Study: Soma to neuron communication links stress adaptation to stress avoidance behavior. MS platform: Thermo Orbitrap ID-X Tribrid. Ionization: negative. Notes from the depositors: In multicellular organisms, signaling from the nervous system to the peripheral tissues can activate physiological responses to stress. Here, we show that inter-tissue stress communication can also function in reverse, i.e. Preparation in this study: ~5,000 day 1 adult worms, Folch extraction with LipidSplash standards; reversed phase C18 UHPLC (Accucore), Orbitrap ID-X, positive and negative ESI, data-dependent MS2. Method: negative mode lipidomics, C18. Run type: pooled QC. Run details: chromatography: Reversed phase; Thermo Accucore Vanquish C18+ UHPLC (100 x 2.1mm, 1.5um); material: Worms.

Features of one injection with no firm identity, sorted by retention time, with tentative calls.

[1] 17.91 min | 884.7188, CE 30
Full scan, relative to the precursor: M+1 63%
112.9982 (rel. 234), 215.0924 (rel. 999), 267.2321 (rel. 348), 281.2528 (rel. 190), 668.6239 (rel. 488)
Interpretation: A weak lead: HexCer 44:1;O2, C50H97NO8, [M+HCOO]-. (p = 0.66).
Peak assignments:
267.2321: C17H31O2-
215.0924: C10H15O5-

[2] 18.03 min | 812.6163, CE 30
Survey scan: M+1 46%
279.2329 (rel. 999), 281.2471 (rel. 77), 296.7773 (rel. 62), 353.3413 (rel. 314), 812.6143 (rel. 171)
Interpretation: The ion is C46H87NO8P-. Class: Glycerophospholipids. (p = 0.98).
Peak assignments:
812.6143: precursor
279.2329: C18H31O2-

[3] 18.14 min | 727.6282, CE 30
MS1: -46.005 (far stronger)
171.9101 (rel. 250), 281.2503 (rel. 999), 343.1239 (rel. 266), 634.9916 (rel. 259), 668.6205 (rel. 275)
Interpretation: Tentative composition C43H84NO7-. The selected precursor is its M+1 isotope peak.

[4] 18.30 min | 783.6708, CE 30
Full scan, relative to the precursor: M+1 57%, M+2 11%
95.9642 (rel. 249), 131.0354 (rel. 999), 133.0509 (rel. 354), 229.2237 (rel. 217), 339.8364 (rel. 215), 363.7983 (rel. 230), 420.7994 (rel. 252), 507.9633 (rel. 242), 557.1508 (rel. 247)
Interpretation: Unassigned.

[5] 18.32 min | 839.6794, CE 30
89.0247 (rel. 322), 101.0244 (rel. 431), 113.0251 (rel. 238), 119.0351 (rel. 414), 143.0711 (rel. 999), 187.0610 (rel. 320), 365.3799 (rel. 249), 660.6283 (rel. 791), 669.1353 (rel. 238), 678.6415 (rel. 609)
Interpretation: No annotation.

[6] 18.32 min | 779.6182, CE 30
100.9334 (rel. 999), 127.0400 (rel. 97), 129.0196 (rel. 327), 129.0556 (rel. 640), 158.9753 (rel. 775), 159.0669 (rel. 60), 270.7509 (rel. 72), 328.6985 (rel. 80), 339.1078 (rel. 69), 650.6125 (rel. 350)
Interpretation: Unknown.

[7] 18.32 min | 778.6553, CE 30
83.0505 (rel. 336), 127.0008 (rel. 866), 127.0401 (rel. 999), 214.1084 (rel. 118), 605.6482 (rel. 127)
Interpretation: Unknown. The spectrum may be mixed.

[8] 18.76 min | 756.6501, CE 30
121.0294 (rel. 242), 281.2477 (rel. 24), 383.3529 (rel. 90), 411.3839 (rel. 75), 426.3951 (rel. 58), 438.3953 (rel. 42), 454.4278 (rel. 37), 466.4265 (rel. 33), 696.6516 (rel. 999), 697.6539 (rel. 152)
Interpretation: Formula candidates: C48H86NO5-, score 0.96. Under C48H86NO5-: fragment formulas: 438.3953 C27H52NO3-, 426.3951 C26H52NO3-, 411.3839 C26H51O3-, 383.3529 C24H47O3-, 121.0294 C7H5O2-. The spectrum may be mixed.
